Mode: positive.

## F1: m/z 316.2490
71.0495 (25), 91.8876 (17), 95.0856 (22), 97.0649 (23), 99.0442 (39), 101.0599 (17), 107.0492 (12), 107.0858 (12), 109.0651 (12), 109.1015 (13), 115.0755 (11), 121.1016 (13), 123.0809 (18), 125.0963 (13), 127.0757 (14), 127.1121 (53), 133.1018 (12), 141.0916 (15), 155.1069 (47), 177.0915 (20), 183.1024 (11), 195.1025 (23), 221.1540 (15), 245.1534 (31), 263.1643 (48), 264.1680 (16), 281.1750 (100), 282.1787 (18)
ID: Tentative composition C17H34NO4+. This ion alone may not settle the call. Estimated probability 0.85. RT = 3.6 min.
Annotated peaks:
- 71.0495: C4H7O+
- 95.0856: C7H11+
- 97.0649: C6H9O+
- 99.0442: C5H7O2+
- 101.0599: C5H9O2+
- 107.0492: C7H7O+
- 107.0858: C8H11+
- 109.0651: C7H9O+
- 109.1015: C8H13+
- 115.0755: C6H11O2+
- 121.1016: C9H13+
- 123.0809: C8H11O+
- 125.0963: C8H13O+
- 127.0757: C7H11O2+
- 127.1121: C8H15O+
- 133.1018: C10H13+
- 141.0916: C8H13O2+
- 155.1069: C9H15O2+
- 221.1540: C14H21O2+

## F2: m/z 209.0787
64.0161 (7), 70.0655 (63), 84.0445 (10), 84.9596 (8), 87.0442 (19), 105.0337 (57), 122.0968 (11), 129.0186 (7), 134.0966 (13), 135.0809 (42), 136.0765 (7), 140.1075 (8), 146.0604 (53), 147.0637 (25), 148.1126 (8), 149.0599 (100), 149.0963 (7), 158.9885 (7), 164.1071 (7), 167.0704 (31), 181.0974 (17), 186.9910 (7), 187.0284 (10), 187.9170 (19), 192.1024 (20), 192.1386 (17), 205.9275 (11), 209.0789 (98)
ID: By mass alone: 136.0765 C8H10NO+, 129.0186 C5H5O4+, 87.0442 C4H7O2+, 84.0445 C4H6NO+, 70.0655 C4H8N+. Possible markers: 70.0655 (proline immonium). RT = 0.8 min

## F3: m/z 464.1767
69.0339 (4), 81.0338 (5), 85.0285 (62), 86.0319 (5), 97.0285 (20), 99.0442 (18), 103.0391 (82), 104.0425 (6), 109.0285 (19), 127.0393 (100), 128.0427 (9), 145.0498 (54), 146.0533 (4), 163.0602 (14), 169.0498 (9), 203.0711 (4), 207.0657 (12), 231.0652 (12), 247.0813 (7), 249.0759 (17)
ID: [M+NH4]+ of C19H26O12; a weak lead is COc1cc(OC2OC(COC(=O)CC(C)(O)CC(=O)O)C(O)C(O)C2O)ccc1O or something close to it. Estimated probability 0.51. RT = 2.2 min.
Ranked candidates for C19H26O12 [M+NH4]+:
- 0.28 COc1cc(OC2OC(COC(=O)CC(C)(O)CC(=O)O)C(O)C(O)C2O)ccc1O
- 0.72 something else
Annotated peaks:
- 69.0339: C4H5O+
- 81.0338: C5H5O+
- 85.0285: C4H5O2+
- 97.0285: C5H5O2+
- 99.0442: C5H7O2+
- 103.0391: C4H7O3+
- 109.0285: C6H5O2+
- 127.0393: C6H7O3+
- 145.0498: C6H9O4+
- 163.0602: C6H11O5+
- 169.0498: C8H9O4+
- 203.0711: C12H11O3+
- 207.0657: C11H11O4+
- 231.0652: C13H11O4+
- 247.0813: C10H15O7+
- 249.0759: C13H13O5+

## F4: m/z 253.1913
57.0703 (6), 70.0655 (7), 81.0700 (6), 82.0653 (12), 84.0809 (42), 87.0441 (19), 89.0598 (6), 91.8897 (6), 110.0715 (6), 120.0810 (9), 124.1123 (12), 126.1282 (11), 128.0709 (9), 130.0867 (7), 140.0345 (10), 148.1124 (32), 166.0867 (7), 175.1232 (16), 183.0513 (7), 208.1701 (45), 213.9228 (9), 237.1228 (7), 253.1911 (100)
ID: Tentative composition C14H25N2O2+. Estimated probability 0.81. RT = 0.8 min.
Annotated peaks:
- 57.0703: C4H9+
- 70.0655: C4H8N+
- 81.0700: C6H9+
- 82.0653: C5H8N+
- 84.0809: C5H10N+
- 87.0441: C4H7O2+
- 120.0810: C8H10N+
- 124.1123: C8H14N+
- 126.1282: C8H16N+
- 128.0709: C6H10NO2+
- 130.0867: C6H12NO2+
- 148.1124: C10H14N+
- 166.0867: C9H12NO2+
- 175.1232: C11H15N2+
- 208.1701: C13H22NO+
- 253.1911: C14H25N2O2+ precursor

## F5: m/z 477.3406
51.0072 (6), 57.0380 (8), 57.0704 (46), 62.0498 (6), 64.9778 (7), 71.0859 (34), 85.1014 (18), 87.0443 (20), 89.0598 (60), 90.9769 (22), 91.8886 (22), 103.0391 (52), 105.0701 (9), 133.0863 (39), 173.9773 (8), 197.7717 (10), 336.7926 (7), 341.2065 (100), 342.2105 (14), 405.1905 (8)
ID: By mass alone: 133.0863 C6H13O3+, 105.0701 C8H9+, 103.0391 C4H7O3+, 89.0598 C4H9O2+, 87.0443 C4H7O2+, 85.1014 C6H13+, 71.0859 C5H11+, 57.0704 C4H9+. Possible markers: 133.0863 (polyethylene glycol unit), 89.0598 (polyethylene glycol unit). RT = 5.9 min
